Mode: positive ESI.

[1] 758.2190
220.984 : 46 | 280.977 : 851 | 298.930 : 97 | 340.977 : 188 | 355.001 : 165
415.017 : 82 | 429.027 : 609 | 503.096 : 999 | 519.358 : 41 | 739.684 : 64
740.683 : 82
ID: Likely siloxane background ion. This scan alone may not settle the call. (p = 0.93). Eluted at 23.2 min.

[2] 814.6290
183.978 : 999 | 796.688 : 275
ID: Tentative composition C46H89NO8P+. This scan alone may not settle the call. Eluted at 23.2 min.

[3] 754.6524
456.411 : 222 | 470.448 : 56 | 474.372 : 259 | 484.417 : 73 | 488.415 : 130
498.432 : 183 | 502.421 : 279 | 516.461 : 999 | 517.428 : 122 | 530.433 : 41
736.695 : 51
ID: Likely formula C45H87NO7 ([M+H]+, ion C45H88NO7+). This scan alone may not settle the call. (p = 0.93). Eluted at 23.3 min.
Fragment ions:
- 516.461: C30H62NO5+

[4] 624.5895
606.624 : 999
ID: Composition C39H78NO4+; not identified further. This scan alone may not settle the call. Some main peaks are unassigned, so the spectrum may be mixed. Eluted at 23.3 min.

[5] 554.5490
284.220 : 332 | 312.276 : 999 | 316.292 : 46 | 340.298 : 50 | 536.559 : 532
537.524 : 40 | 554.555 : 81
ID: Composition C35H72NO3+; not identified further. This scan alone may not settle the call. Some main peaks are unassigned, so the spectrum may be mixed. Eluted at 23.3 min.

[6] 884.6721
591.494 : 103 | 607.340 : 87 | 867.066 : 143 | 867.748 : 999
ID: Composition C57H90NO6+; not identified further. This scan alone may not settle the call. Some main peaks are unassigned, so the spectrum may be mixed. Eluted at 23.4 min.

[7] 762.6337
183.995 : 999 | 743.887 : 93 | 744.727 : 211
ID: Tentative composition C43H89NO7P+. This scan alone may not settle the call. Eluted at 23.4 min.

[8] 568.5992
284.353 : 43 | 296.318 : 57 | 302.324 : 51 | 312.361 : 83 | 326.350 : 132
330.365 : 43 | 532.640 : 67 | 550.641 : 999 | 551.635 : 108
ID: Likely inorganic or metal-containing ion. This scan alone may not settle the call. (p = 0.72). Eluted at 23.5 min.

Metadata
Source given for the study: soil microbial community
Mass spectrometer: LTQ Orbitrap Velos Pro
Preparation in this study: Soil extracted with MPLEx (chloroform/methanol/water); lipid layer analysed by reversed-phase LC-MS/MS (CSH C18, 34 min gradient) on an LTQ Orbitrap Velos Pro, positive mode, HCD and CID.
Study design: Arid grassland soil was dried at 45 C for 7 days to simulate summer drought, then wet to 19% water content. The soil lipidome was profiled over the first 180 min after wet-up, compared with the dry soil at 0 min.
This injection: method: LC-MS/MS positive mode, reversed-phase lipidomics; time: 10 min after wet-up; material: arid grassland soil; treatment: rewetting with water to 19% gravimetric water
Dataset: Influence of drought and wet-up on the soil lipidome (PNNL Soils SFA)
